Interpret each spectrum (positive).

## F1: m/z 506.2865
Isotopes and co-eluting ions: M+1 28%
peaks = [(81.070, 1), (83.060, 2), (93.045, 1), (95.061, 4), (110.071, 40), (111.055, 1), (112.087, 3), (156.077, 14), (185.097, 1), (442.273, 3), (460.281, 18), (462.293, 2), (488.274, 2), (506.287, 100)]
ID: Likely formula C26H39N3O7 ([M+H]+, ion C26H40N3O7+). Retention 7.2 min. Energy setting: 32.
Annotated peaks: m/z 83.060 C4H7N2+; m/z 95.061 C5H7N2+; m/z 110.071 C5H8N3+; m/z 112.087 C5H10N3+; m/z 156.077 C6H10N3O2+; m/z 460.281 C25H38N3O5+ (loss of CH2O2); m/z 488.274 C26H38N3O6+ (loss of H2O); m/z 506.287 C26H40N3O7+ precursor

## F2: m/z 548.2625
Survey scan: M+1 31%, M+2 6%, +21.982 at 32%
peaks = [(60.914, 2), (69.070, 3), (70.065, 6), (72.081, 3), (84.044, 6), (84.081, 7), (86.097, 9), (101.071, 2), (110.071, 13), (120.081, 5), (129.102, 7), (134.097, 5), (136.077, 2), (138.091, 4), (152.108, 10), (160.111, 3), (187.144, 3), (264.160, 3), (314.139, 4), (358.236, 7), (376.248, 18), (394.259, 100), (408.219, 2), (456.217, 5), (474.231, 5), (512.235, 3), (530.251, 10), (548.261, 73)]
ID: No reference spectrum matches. No confident formula. By mass alone: 152.108 C9H14NO+, 110.071 C5H8N3+, 86.097 C5H12N+, 84.081 C5H10N+, 84.044 C4H6NO+, 70.065 C4H8N+. Retention 7.2 min. Energy setting: 32.

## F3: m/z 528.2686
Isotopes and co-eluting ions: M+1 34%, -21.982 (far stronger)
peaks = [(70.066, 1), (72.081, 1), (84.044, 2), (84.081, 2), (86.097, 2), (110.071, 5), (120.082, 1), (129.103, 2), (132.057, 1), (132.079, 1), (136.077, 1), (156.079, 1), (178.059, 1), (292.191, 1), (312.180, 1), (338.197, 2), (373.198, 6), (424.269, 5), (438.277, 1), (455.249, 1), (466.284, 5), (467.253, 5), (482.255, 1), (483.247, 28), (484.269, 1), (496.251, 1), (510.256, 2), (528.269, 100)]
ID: Ion formula probably C26H39N3NaO7+. Retention 7.2 min. Energy setting: 32.
Annotated peaks: m/z 70.066 C4H8N+; m/z 72.081 C4H10N+; m/z 84.044 C4H6NO+; m/z 84.081 C5H10N+; m/z 86.097 C5H12N+; m/z 110.071 C5H8N3+; m/z 129.103 C6H13N2O+; m/z 338.197 C18H28NO5+ (loss of C8H11N2NaO2); m/z 424.269 C23H38NO6+ (loss of C3HN2NaO); m/z 467.253 C25H36N2NaO5+ (loss of CH3NO2); m/z 483.247 C25H36N2NaO6+ (loss of CH3NO); m/z 510.256 C26H37N3NaO6+ (loss of H2O); m/z 528.269 C26H39N3NaO7+ precursor

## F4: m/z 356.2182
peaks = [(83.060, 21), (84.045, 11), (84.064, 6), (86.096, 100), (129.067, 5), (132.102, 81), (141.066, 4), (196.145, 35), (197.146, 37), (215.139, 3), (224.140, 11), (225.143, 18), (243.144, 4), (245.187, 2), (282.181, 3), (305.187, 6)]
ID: Ion formula probably C17H30N3O5+. The spectrum may be mixed. Retention 7.2 min. Energy setting: 32.
Annotated peaks: m/z 83.060 C4H7N2+; m/z 84.045 C4H6NO+; m/z 86.096 C5H12N+; m/z 129.067 C5H9N2O2+; m/z 132.102 C6H14NO2+; m/z 196.145 C10H18N3O+ (loss of C7H12O4); m/z 224.140 C11H18N3O2+ (loss of C6H12O3)

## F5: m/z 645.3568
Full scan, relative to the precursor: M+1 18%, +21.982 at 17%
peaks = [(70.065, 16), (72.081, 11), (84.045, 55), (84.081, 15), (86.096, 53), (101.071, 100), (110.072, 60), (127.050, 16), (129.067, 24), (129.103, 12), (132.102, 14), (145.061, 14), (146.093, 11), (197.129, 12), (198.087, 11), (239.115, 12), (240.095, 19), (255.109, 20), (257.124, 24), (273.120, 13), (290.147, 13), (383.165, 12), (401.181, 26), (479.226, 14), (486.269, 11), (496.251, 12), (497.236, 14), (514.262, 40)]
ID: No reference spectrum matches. No confident formula. By mass alone: 145.061 C5H9N2O3+, 132.102 C6H14NO2+, 129.103 C6H13N2O+, 127.050 C5H7N2O2+, 110.072 C5H8N3+, 101.071 C4H9N2O+, 86.096 C5H12N+, 84.081 C5H10N+, 84.045 C4H6NO+, 72.081 C4H10N+, 70.065 C4H8N+. Possible markers: 110.072 (histidine immonium), 86.096 (leucine or isoleucine immonium), 84.081 (lysine or pipecolate immonium). Retention 7.2 min. Energy setting: 32.

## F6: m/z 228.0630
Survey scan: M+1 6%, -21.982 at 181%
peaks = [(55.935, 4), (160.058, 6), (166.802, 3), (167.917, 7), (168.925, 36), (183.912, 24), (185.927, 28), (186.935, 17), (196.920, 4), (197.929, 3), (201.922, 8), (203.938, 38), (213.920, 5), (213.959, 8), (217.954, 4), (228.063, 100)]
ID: Ion formula C11H11NNaO3+; adduct and structure open. This ion alone may not settle the call. Retention 7.2 min. Energy setting: 32.

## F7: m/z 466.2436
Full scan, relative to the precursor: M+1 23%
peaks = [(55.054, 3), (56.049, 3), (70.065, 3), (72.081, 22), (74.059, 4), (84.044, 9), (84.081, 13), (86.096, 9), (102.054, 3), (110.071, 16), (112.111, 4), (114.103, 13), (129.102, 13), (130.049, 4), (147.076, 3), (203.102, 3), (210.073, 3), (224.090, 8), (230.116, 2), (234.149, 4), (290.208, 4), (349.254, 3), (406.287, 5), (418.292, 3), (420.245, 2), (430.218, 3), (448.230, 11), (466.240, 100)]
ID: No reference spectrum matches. No confident formula. By mass alone: 130.049 C5H8NO3+, 129.102 C6H13N2O+, 114.103 C5H12N3+, 110.071 C5H8N3+, 86.096 C5H12N+, 84.081 C5H10N+, 84.044 C4H6NO+, 72.081 C4H10N+, 70.065 C4H8N+, 56.049 C3H6N+, 55.054 C4H7+. Possible markers: 110.071 (histidine immonium), 86.096 (leucine or isoleucine immonium), 84.081 (lysine or pipecolate immonium). Retention 7.2 min. Energy setting: 32.

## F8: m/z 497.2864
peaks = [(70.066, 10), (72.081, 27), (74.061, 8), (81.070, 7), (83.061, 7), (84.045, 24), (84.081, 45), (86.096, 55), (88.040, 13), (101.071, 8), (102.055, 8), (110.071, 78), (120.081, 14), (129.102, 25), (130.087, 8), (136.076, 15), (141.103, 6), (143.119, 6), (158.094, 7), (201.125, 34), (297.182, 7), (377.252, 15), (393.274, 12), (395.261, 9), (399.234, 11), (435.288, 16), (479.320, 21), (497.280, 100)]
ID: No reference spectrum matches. No confident formula. By mass alone: 141.103 C7H13N2O+, 136.076 C8H10NO+, 130.087 C6H12NO2+, 129.102 C6H13N2O+, 120.081 C8H10N+, 110.071 C5H8N3+, 102.055 C4H8NO2+, 101.071 C4H9N2O+, 88.040 C3H6NO2+, 86.096 C5H12N+, 84.081 C5H10N+, 84.045 C4H6NO+, 83.061 C4H7N2+, 81.070 C6H9+, 72.081 C4H10N+, 70.066 C4H8N+. Possible markers: 136.076 (tyrosine immonium), 120.081 (phenylalanine immonium), 110.071 (histidine immonium). The spectrum may be mixed. Retention 7.2 min. Energy setting: 32.

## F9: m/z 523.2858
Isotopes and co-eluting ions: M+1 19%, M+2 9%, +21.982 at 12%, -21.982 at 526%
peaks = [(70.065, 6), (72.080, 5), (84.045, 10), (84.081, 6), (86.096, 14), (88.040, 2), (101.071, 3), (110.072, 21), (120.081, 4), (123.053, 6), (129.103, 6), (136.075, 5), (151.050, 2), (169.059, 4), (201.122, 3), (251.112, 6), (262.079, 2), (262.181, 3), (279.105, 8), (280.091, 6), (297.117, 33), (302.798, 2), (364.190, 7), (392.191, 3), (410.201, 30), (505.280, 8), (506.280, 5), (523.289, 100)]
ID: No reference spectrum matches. No confident formula. By mass alone: 129.103 C6H13N2O+, 120.081 C8H10N+, 110.072 C5H8N3+, 101.071 C4H9N2O+, 88.040 C3H6NO2+, 86.096 C5H12N+, 84.081 C5H10N+, 84.045 C4H6NO+, 72.080 C4H10N+, 70.065 C4H8N+. Possible markers: 110.072 (histidine immonium), 86.096 (leucine or isoleucine immonium), 84.081 (lysine or pipecolate immonium). Retention 7.2 min. Energy setting: 32.

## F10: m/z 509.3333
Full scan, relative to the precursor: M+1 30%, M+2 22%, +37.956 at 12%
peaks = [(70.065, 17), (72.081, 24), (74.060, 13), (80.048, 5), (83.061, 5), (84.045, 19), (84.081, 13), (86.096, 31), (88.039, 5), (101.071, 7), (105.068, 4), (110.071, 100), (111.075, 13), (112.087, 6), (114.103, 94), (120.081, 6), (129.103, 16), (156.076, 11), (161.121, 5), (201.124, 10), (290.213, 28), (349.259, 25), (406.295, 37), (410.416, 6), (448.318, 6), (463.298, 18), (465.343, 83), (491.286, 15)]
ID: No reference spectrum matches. Tentative formulas, best first: C26H45N4O6+ (81% of fragment height). Precursor loses CO2 to 465.343. By mass alone: 120.081 C8H10N+, 114.103 C5H12N3+, 112.087 C5H10N3+, 110.071 C5H8N3+, 101.071 C4H9N2O+, 86.096 C5H12N+, 84.081 C5H10N+, 84.045 C4H6NO+, 83.061 C4H7N2+, 74.060 C3H8NO+, 72.081 C4H10N+, 70.065 C4H8N+. Possible markers: 110.071 (histidine immonium), 86.096 (leucine or isoleucine immonium), 84.045 (glutamate or glutamine fragment). Retention 7.2 min. Energy setting: 32.

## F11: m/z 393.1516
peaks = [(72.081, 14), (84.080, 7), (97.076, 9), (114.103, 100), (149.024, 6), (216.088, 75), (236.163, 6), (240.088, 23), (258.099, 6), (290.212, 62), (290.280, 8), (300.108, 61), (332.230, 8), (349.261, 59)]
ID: [M+H]+ of C16H20N6O6; best candidate, uncertain: COC(=O)NC(C(=O)OC)C(O)Cc1c(C)nc2n(C)c3nc[nH]c3c(=O)n12. This scan alone may not settle the call. The spectrum may be mixed. Retention 7.2 min. Energy setting: 32.
Annotated peaks: m/z 72.081 C4H10N+; m/z 84.080 C5H10N+; m/z 97.076 C5H9N2+; m/z 114.103 C5H12N3+; m/z 149.024 C8H5O3+; m/z 258.099 C12H12N5O2+ (loss of C4H9NO4)
Candidates for C16H20N6O6 [M+H]+, with the chance of each: COC(=O)NC(C(=O)OC)C(O)Cc1c(C)nc2n(C)c3nc[nH]c3c(=O)n12 (0.61); something else (0.39)

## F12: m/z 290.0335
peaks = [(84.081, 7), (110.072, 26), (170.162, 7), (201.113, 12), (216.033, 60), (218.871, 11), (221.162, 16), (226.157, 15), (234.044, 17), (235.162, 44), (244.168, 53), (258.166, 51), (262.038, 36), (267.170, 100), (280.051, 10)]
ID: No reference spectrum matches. No confident formula. Precursor loses CO to 262.038, C2H2O3 to 216.033. By mass alone: 84.081 C5H10N+. The spectrum may be mixed. Retention 7.3 min. Energy setting: 32.

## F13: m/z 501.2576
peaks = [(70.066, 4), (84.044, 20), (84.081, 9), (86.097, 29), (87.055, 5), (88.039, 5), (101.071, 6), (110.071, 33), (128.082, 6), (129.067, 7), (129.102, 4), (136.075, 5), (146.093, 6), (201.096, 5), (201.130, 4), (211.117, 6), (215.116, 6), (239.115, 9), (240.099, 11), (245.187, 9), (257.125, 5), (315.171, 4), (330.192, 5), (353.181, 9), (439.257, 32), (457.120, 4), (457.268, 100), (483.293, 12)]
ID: Ion formula probably C25H38N2NaO7+. This ion alone may not settle the call. The spectrum may be mixed. Retention 7.3 min. Energy setting: 32.
Annotated peaks: m/z 70.066 C4H8N+; m/z 84.044 C4H6NO+; m/z 84.081 C5H10N+; m/z 86.097 C5H12N+; m/z 87.055 C3H7N2O+; m/z 88.039 C3H6NO2+; m/z 101.071 C4H9N2O+; m/z 129.102 C6H13N2O+; m/z 136.075 C8H10NO+; m/z 211.117 C8H19O6+; m/z 215.116 C11H16N2NaO+; m/z 239.115 C13H16N2NaO+; m/z 240.099 C12H16O5+•; m/z 245.187 C12H25N2O3+; m/z 315.171 C18H23N2O3+ (loss of C7H15NaO4); m/z 330.192 C16H28NO6+ (loss of C9H10NNaO); m/z 439.257 C24H36N2NaO4+ (loss of CH2O3); m/z 457.268 C24H38N2NaO5+ (loss of CO2)

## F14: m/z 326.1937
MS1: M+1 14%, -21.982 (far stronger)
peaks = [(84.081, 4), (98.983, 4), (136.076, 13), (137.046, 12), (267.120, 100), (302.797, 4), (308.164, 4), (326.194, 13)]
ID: Ion formula probably C15H29NNaO5+. This scan alone may not settle the call. Retention 7.3 min. Energy setting: 32.
Annotated peaks: m/z 84.081 C5H10N+; m/z 136.076 C8H10NO+ (loss of C7H19NaO4); m/z 267.120 C12H20NaO5+ (loss of C3H9N); m/z 326.194 C15H29NNaO5+ precursor

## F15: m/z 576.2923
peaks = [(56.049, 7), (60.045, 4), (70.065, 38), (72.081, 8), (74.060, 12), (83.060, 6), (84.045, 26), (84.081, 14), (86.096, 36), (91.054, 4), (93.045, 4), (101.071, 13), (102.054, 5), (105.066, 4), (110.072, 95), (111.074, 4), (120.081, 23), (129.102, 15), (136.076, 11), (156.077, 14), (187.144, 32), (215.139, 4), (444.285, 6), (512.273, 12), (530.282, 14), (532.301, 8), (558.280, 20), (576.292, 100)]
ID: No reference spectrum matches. Tentative formulas, best first: C29H42N3O9+ (96% of fragment height). Top candidate: [M+H]+ of C29H41N3O9. Assuming C29H42N3O9+: peaks explained: 558.280 C29H40N3O8+, 532.301 C28H42N3O7+, 444.285 C25H38N3O4+, 215.139 C10H19N2O3+, 187.144 C9H19N2O2+, 156.077 C6H10N3O2+, 136.076 C8H10NO+, 129.102 C6H13N2O+, 120.081 C8H10N+, 110.072 C5H8N3+, 105.066 C3H9N2O2+, 101.071 C4H9N2O+, 93.045 C5H5N2+, 86.096 C5H12N+, 84.081 C5H10N+, 84.045 C4H6NO+, 83.060 C4H7N2+, 74.060 C3H8NO+, 72.081 C4H10N+, 70.065 C4H8N+, 60.045 C2H6NO+, 56.049 C3H6N+. The spectrum may be mixed. Retention 7.3 min. Energy setting: 32.

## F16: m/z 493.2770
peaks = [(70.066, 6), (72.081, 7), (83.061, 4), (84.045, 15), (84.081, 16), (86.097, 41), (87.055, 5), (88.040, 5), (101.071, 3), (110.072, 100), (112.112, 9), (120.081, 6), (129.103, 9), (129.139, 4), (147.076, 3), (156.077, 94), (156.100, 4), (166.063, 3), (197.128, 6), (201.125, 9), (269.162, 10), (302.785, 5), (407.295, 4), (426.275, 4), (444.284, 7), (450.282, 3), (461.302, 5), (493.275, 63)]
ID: Ion formula probably C23H37N6O6+. The spectrum may be mixed. Retention 7.3 min. Energy setting: 32.
Annotated peaks: m/z 70.066 C4H8N+; m/z 72.081 C4H10N+; m/z 84.045 C4H6NO+; m/z 84.081 C5H10N+; m/z 86.097 C5H12N+; m/z 87.055 C3H7N2O+; m/z 88.040 C3H6NO2+; m/z 110.072 C5H8N3+; m/z 112.112 C7H14N+; m/z 120.081 C8H10N+; m/z 129.103 C6H13N2O+; m/z 156.077 C6H10N3O2+; m/z 197.128 C10H17N2O2+; m/z 493.275 C23H37N6O6+ precursor

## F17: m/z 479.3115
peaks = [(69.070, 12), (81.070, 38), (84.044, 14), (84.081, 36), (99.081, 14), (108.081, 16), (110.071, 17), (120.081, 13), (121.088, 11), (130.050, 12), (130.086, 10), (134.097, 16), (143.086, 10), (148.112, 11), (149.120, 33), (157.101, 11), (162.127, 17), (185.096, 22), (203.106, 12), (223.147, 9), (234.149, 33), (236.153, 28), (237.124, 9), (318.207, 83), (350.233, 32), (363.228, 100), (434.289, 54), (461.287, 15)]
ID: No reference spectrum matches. No confident formula. By mass alone: 162.127 C11H16N+, 157.101 C12H13+, 148.112 C10H14N+, 143.086 C11H11+, 134.097 C9H12N+, 130.086 C6H12NO2+, 130.050 C5H8NO3+, 120.081 C8H10N+, 110.071 C5H8N3+, 108.081 C7H10N+, 99.081 C6H11O+, 84.081 C5H10N+, 84.044 C4H6NO+, 81.070 C6H9+, 69.070 C5H9+. Possible markers: 110.071 (histidine immonium), 84.081 (lysine or pipecolate immonium). The spectrum may be mixed. Retention 7.3 min. Energy setting: 32.

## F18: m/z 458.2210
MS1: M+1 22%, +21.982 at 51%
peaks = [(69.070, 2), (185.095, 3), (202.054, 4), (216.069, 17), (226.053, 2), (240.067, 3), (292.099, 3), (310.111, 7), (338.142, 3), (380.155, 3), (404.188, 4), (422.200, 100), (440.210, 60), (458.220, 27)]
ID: Ion formula probably C22H36NO7S+. Retention 7.3 min. Energy setting: 32.
Annotated peaks: m/z 216.069 C9H14NO3S+; m/z 310.111 C15H20NO4S+ (loss of C7H16O3); m/z 422.200 C22H32NO5S+ (loss of 2 H2O); m/z 440.210 C22H34NO6S+ (loss of H2O); m/z 458.220 C22H36NO7S+ precursor

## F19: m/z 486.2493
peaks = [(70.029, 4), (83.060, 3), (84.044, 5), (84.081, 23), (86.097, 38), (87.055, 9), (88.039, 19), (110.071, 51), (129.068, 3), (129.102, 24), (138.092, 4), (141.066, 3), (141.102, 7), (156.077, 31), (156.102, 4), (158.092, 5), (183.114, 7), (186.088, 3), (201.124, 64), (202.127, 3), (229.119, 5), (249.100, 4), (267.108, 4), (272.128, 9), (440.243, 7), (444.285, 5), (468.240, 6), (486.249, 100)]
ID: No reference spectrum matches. No confident formula. By mass alone: 156.102 C8H14NO2+, 156.077 C6H10N3O2+, 141.102 C7H13N2O+, 138.092 C8H12NO+, 129.102 C6H13N2O+, 110.071 C5H8N3+, 88.039 C3H6NO2+, 87.055 C3H7N2O+, 86.097 C5H12N+, 84.081 C5H10N+, 84.044 C4H6NO+, 70.029 C3H4NO+. Possible markers: 110.071 (histidine immonium), 86.097 (leucine or isoleucine immonium), 84.081 (lysine or pipecolate immonium). The spectrum may be mixed. Retention 7.3 min. Energy setting: 32.

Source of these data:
Organism: Homo sapiens
Instrument: Thermo Q Exactive HF-X Orbitrap
Study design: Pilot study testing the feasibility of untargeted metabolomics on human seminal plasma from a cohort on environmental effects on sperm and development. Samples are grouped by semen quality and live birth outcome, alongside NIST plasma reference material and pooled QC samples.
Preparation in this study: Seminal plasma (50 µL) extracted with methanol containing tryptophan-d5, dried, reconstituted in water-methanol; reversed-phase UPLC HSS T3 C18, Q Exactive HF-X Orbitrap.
Clinical group: low semen quality
Birth outcome: Live birth
Material: seminal plasma
Run details: chromatography: Reversed phase; Acquity UPLC HSS T3 C18 (100 x 2.1mm, 1.8um)
Dataset: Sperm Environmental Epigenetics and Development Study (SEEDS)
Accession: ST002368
